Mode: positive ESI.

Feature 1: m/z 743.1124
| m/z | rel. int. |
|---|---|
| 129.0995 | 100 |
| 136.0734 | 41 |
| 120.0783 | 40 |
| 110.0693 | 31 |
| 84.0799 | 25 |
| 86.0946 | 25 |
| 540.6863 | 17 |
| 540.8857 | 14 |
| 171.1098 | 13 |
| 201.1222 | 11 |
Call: By mass alone: 86.0946 C5H12N+, 84.0799 C5H10N+. Retention time: 4.2 min.

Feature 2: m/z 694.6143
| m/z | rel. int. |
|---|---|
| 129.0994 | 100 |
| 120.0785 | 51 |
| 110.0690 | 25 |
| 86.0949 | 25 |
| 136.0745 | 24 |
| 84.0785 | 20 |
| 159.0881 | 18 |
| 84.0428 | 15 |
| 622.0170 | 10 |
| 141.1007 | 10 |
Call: By mass alone: 86.0949 C5H12N+. Retention time: 4.2 min.

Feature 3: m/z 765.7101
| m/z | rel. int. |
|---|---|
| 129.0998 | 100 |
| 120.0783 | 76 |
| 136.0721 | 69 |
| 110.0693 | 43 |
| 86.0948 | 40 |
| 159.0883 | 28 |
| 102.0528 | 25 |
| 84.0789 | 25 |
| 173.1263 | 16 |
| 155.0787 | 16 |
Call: By mass alone: 86.0948 C5H12N+, 84.0789 C5H10N+. Retention time: 4.2 min.

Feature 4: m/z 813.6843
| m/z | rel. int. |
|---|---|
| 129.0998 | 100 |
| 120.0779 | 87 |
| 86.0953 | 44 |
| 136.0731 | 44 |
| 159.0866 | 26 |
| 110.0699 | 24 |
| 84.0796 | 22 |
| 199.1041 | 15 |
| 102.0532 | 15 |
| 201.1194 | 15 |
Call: By mass alone: 102.0532 C4H8NO2+, 86.0953 C5H12N+, 84.0796 C5H10N+. Retention time: 4.2 min.

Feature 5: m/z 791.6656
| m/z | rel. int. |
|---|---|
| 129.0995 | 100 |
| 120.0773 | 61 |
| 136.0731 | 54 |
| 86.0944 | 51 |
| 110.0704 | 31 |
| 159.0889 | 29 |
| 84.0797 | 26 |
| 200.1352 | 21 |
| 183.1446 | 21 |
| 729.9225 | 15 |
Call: By mass alone: 86.0944 C5H12N+, 84.0797 C5H10N+. Retention time: 4.3 min.

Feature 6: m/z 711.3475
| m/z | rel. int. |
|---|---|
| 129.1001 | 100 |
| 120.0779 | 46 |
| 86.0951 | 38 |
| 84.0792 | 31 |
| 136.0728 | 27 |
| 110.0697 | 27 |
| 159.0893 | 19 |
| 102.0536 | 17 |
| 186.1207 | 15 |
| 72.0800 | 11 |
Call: By mass alone: 102.0536 C4H8NO2+, 86.0951 C5H12N+, 84.0792 C5H10N+, 72.0800 C4H10N+. Retention time: 4.3 min.

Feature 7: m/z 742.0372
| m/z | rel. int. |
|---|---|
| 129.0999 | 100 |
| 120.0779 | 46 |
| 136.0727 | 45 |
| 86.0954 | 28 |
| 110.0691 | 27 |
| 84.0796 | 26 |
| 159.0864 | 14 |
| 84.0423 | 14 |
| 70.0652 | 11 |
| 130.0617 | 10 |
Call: By mass alone: 86.0954 C5H12N+, 84.0796 C5H10N+, 70.0652 C4H8N+. Retention time: 4.3 min.

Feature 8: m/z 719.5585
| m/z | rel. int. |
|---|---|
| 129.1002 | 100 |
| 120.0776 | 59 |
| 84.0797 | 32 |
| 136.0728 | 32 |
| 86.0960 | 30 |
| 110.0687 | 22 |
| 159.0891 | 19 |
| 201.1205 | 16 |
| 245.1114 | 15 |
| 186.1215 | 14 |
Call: By mass alone: 86.0960 C5H12N+, 84.0797 C5H10N+. Retention time: 4.3 min.

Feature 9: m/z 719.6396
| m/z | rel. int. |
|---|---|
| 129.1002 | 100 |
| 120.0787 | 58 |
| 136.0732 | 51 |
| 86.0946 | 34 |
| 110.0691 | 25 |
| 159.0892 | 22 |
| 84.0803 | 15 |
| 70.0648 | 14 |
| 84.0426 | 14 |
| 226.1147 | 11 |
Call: By mass alone: 86.0946 C5H12N+, 84.0803 C5H10N+, 70.0648 C4H8N+. Retention time: 4.3 min.

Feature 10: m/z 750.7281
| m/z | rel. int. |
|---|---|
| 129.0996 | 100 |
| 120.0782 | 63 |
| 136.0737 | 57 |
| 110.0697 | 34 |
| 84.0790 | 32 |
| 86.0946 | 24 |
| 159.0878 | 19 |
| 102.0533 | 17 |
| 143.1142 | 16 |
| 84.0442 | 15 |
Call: By mass alone: 102.0533 C4H8NO2+, 86.0946 C5H12N+, 84.0790 C5H10N+. Retention time: 4.3 min.

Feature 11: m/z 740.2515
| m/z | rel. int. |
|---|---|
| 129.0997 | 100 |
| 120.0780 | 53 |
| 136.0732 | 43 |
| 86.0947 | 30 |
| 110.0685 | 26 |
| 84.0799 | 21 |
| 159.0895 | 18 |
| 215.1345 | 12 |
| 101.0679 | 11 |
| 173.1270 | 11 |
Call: By mass alone: 86.0947 C5H12N+, 84.0799 C5H10N+. Retention time: 4.3 min.

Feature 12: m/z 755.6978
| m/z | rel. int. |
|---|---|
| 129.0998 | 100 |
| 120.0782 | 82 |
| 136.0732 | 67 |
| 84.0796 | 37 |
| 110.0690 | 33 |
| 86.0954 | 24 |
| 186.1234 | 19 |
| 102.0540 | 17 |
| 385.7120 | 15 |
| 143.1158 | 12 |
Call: By mass alone: 102.0540 C4H8NO2+, 86.0954 C5H12N+, 84.0796 C5H10N+. Retention time: 4.3 min.

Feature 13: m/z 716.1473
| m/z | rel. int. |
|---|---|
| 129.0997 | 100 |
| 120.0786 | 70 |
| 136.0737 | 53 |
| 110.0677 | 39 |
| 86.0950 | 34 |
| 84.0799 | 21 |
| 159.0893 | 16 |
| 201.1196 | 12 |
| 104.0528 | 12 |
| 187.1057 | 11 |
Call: By mass alone: 86.0950 C5H12N+, 84.0799 C5H10N+. Retention time: 4.3 min.

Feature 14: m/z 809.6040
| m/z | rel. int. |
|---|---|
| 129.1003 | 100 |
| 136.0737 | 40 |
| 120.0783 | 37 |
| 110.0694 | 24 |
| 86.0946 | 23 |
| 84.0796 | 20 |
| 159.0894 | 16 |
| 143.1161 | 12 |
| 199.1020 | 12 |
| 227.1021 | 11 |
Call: By mass alone: 86.0946 C5H12N+, 84.0796 C5H10N+. Retention time: 4.3 min.

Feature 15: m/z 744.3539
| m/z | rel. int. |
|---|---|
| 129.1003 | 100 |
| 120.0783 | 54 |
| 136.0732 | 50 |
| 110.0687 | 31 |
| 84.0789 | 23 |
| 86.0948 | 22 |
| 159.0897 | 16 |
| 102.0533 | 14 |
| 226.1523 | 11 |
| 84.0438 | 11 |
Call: By mass alone: 102.0533 C4H8NO2+, 86.0948 C5H12N+, 84.0789 C5H10N+. Retention time: 4.3 min.

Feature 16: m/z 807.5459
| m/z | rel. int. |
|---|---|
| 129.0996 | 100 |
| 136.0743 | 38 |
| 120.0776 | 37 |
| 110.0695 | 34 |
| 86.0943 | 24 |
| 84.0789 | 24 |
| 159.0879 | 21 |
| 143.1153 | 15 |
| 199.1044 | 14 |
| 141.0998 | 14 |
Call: By mass alone: 84.0789 C5H10N+. Retention time: 4.4 min.

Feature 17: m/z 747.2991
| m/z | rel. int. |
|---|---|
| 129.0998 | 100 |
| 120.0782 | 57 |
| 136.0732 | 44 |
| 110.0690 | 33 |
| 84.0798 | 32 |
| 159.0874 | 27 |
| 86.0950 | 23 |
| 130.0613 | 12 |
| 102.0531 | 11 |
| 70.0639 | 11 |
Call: By mass alone: 102.0531 C4H8NO2+, 86.0950 C5H12N+, 84.0798 C5H10N+, 70.0639 C4H8N+. Retention time: 4.4 min.

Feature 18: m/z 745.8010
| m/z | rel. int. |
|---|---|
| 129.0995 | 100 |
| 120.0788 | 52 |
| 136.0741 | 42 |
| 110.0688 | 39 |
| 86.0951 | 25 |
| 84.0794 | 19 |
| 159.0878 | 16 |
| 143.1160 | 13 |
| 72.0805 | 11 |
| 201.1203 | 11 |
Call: By mass alone: 86.0951 C5H12N+, 84.0794 C5H10N+, 72.0805 C4H10N+. Retention time: 4.4 min.

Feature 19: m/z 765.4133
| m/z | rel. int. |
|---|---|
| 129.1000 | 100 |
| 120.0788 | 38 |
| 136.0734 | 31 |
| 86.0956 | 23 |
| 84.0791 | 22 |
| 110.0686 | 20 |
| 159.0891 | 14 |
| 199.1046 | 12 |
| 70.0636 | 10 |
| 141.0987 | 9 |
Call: By mass alone: 86.0956 C5H12N+, 84.0791 C5H10N+, 70.0636 C4H8N+. Retention time: 4.4 min.

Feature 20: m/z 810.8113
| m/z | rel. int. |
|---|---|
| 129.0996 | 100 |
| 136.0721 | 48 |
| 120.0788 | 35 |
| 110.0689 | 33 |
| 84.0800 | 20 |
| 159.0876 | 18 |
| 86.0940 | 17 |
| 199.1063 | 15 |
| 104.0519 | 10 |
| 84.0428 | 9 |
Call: By mass alone: 84.0800 C5H10N+. Retention time: 4.4 min.

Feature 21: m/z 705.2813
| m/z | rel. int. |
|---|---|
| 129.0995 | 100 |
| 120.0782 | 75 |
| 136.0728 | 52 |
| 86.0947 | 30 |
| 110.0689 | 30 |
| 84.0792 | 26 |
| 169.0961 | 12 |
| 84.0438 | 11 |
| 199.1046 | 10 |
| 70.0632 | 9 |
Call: By mass alone: 86.0947 C5H12N+, 84.0792 C5H10N+, 70.0632 C4H8N+. Retention time: 4.4 min.

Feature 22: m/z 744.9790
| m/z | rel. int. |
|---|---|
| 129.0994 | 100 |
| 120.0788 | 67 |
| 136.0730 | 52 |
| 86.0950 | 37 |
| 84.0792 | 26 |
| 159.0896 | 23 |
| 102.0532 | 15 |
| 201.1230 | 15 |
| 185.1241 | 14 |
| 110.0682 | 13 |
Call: By mass alone: 102.0532 C4H8NO2+, 86.0950 C5H12N+, 84.0792 C5H10N+. Retention time: 4.4 min.

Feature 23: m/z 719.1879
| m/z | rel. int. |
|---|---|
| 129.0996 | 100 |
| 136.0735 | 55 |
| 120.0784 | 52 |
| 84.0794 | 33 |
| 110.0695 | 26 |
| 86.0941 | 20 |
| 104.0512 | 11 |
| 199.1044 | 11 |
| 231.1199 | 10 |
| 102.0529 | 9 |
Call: By mass alone: 102.0529 C4H8NO2+, 84.0794 C5H10N+. Retention time: 4.4 min.

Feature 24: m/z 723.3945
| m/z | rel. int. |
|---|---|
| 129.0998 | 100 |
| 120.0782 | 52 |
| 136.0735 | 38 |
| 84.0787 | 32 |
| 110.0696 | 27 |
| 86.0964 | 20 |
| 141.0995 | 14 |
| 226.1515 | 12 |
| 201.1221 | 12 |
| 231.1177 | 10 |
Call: By mass alone: 86.0964 C5H12N+, 84.0787 C5H10N+. Retention time: 4.4 min.

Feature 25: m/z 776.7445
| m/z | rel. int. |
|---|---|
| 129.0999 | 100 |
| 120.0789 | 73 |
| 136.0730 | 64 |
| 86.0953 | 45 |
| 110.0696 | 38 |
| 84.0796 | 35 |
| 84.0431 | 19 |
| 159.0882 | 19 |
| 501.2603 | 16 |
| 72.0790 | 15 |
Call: By mass alone: 86.0953 C5H12N+, 84.0796 C5H10N+, 72.0790 C4H10N+. Retention time: 4.4 min.

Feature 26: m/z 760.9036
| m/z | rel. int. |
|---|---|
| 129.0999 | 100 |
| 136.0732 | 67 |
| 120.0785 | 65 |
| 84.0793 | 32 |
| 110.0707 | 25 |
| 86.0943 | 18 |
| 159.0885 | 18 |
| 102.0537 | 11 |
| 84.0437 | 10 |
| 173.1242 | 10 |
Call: By mass alone: 102.0537 C4H8NO2+, 84.0793 C5H10N+. Retention time: 4.4 min.

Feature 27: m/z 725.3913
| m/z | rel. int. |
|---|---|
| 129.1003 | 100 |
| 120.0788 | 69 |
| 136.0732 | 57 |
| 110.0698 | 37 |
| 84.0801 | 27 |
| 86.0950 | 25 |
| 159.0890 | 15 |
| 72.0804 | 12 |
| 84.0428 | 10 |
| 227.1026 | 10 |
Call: By mass alone: 86.0950 C5H12N+, 84.0801 C5H10N+, 72.0804 C4H10N+. Retention time: 4.4 min.

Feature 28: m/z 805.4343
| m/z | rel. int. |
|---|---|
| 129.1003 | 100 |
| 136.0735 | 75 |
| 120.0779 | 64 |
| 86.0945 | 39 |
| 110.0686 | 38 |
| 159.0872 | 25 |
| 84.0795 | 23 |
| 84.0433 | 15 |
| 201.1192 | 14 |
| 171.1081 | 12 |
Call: By mass alone: 86.0945 C5H12N+, 84.0795 C5H10N+. Retention time: 4.4 min.

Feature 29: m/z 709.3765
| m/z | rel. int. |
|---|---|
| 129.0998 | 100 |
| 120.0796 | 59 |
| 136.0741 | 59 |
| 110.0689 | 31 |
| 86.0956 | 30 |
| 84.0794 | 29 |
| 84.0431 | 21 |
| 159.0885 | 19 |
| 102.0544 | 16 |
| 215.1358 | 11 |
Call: By mass alone: 102.0544 C4H8NO2+, 86.0956 C5H12N+, 84.0794 C5H10N+. Retention time: 4.4 min.

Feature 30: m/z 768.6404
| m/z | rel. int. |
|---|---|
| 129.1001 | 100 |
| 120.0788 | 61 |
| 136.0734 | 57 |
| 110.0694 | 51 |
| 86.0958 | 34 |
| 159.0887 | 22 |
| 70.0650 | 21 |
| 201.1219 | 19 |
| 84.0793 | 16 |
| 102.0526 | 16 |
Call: By mass alone: 86.0958 C5H12N+, 84.0793 C5H10N+, 70.0650 C4H8N+. Retention time: 4.4 min.

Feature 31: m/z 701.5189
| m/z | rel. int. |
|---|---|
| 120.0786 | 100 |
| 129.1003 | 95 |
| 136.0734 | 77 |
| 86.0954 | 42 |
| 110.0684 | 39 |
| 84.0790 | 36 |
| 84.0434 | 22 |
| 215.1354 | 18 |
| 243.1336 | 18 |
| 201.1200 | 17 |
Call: By mass alone: 86.0954 C5H12N+, 84.0790 C5H10N+. Retention time: 4.5 min.

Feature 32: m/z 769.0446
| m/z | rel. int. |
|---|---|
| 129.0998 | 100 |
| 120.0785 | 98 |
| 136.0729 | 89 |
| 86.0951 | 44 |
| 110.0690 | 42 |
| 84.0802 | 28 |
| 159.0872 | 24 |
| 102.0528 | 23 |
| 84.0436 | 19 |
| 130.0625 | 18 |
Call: By mass alone: 86.0951 C5H12N+, 84.0802 C5H10N+. Retention time: 4.5 min.

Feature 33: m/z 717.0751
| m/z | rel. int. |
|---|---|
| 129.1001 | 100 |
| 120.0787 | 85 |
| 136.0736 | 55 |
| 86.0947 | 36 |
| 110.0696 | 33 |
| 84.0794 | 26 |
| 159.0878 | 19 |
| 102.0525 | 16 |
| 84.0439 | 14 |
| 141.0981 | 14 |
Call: By mass alone: 86.0947 C5H12N+, 84.0794 C5H10N+. Retention time: 4.5 min.

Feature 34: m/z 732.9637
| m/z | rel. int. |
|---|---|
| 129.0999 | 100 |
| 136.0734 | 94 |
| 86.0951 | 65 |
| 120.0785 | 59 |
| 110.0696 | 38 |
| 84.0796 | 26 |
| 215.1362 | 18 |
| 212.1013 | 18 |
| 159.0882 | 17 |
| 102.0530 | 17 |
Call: By mass alone: 102.0530 C4H8NO2+, 86.0951 C5H12N+, 84.0796 C5H10N+. Retention time: 4.5 min.

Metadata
Source: Homo sapiens
Mass spectrometer: impact
Study design: Metabolomics of intestinal biopsies from people with inflammatory bowel disease (IBD), sampled at several time points. Runs include blanks, solvent tests, standard mixes and a pooled QC alongside the biopsy samples.
Material: intestinal biopsy
Clinical group: inflammatory bowel disease
Keywords: IBD, Biopsy, GNPS, metabolomics
